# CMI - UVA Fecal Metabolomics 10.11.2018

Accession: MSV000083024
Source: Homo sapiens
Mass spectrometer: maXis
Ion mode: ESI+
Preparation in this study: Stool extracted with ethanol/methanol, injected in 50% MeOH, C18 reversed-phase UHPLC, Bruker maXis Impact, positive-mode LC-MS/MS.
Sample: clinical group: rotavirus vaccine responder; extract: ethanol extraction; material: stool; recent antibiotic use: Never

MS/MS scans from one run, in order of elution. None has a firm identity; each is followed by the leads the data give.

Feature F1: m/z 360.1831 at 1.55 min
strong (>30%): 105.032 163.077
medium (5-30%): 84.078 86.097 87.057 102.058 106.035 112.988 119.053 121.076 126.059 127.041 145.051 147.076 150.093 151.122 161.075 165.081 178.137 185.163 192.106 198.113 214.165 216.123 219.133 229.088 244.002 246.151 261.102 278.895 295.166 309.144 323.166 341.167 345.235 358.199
Ion formula probably C20H26NO5+. Confidence 0.57.
Structure candidates for C20H22O5 [M+NH4]+, most likely first: 30% Di(propylene glycol) dibenzoate, CC(COCC(C)OC(=O)c1ccccc1)OC(=O)c1ccccc1 | 3% 2-(2-benzoyloxypropoxy)propyl benzoate, CC(COC(=O)c1ccccc1)OCC(C)OC(=O)c1ccccc1 | 67% not listed
Fragment ions: 246.151 C15H20NO2+ | 216.123 C10H18NO4+ | 198.113 C10H16NO3+ | 163.077 C10H11O2+ | 112.988 C4HO4+ | 86.097 C5H12N+

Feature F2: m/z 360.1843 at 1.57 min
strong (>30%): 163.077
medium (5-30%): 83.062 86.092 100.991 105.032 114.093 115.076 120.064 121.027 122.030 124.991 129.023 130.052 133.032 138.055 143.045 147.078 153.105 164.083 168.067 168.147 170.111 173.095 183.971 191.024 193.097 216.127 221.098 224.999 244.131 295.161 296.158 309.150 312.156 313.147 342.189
Ion formula probably C20H26NO5+. This scan alone may not settle the call. Much of the strong signal is not assigned to this ion.

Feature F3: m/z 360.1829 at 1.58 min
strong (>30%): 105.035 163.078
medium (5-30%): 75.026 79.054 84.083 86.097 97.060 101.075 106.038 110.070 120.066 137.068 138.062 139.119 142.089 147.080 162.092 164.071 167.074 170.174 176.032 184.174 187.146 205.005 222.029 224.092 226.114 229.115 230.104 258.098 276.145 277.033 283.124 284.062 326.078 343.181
Ion C20H26NO5+, likely [M+H]+ of C20H25NO5; structure open. Much of the strong signal is not assigned to this ion.

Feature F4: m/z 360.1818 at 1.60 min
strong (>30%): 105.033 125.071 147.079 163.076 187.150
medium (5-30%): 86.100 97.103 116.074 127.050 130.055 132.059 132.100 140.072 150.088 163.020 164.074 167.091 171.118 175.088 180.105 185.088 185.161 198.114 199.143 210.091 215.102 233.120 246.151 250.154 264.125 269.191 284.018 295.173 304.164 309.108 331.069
Ion formula probably C20H26NO5+. This scan alone may not settle the call.

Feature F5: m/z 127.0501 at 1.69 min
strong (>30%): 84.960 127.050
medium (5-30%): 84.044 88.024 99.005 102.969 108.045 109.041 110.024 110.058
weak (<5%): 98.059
Ion formula probably C5H7N2O2+. This scan alone may not settle the call.

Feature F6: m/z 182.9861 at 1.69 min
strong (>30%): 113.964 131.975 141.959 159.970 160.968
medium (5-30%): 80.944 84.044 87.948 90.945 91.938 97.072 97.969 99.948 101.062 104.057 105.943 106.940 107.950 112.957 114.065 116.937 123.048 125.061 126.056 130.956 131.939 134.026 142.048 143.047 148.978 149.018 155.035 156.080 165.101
Likely inorganic or metal-containing ion. This scan alone may not settle the call. Confidence 0.77.

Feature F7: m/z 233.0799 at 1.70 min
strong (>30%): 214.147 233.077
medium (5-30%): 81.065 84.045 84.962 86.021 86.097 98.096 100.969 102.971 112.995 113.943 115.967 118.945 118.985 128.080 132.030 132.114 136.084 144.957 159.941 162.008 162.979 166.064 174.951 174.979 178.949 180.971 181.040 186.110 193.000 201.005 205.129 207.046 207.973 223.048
Fragments with one fitting formula: 132.114 C5H14N3O+, 98.096 C6H12N+, 86.097 C5H12N+, 84.045 C4H6NO+. Formula: undetermined. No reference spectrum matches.

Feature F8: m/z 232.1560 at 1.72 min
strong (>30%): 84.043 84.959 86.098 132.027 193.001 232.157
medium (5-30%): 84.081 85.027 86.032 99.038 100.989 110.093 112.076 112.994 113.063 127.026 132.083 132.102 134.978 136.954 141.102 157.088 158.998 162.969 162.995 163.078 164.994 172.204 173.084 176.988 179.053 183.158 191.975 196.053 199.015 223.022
Precursor loses C6H10O4 to 86.098. Fragments with one fitting formula: 86.098 C5H12N+, 84.081 C5H10N+. Formula: undetermined. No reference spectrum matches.

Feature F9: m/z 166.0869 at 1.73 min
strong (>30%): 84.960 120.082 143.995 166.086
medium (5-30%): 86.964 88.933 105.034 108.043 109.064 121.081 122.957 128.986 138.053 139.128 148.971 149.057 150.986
[M+H]+ of C9H11NO2; probably Phenylalanine, NC(Cc1ccccc1)C(=O)O or a near isomer.

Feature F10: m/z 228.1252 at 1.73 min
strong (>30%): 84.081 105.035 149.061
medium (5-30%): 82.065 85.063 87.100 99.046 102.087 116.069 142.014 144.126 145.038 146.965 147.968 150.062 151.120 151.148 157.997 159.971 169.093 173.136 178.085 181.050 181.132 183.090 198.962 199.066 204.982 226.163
Ion formula probably C11H18NO4+. This scan alone may not settle the call.

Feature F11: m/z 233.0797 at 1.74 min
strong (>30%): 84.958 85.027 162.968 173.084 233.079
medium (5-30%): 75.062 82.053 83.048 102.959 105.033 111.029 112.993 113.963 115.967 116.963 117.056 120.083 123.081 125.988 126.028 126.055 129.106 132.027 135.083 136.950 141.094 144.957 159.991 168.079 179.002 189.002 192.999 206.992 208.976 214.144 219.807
Ion formula C11H14NaO4+; adduct and structure open. Another ion of the same compound would help confirm this. Much of the strong signal is not assigned to this ion.

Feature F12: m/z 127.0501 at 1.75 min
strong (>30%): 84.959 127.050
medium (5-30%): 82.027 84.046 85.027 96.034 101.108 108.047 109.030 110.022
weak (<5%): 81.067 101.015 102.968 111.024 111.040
Ion formula probably C5H7N2O2+. This scan alone may not settle the call.

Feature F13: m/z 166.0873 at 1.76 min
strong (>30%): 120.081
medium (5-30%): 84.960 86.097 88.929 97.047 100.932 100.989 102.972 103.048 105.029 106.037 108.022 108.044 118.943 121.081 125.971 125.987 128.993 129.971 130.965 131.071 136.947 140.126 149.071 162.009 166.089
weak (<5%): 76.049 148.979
Ion C9H12NO2+, likely [M+H]+ of C9H11NO2; structure open. Much of the strong signal is not assigned to this ion.

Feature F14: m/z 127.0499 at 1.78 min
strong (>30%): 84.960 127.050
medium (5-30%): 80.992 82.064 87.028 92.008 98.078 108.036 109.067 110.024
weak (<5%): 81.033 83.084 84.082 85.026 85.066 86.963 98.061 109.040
Ion formula probably C5H7N2O2+. This scan alone may not settle the call.

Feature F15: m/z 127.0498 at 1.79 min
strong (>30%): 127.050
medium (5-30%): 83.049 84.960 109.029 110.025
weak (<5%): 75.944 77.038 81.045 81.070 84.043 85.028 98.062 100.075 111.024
Ion formula probably C5H7N2O2+. This scan alone may not settle the call.

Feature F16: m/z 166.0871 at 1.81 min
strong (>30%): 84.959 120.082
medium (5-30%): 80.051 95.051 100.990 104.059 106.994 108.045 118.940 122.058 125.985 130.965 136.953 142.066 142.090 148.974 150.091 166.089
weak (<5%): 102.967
Ion C9H12NO2+, likely [M+H]+ of C9H11NO2; structure open. Much of the strong signal is not assigned to this ion.
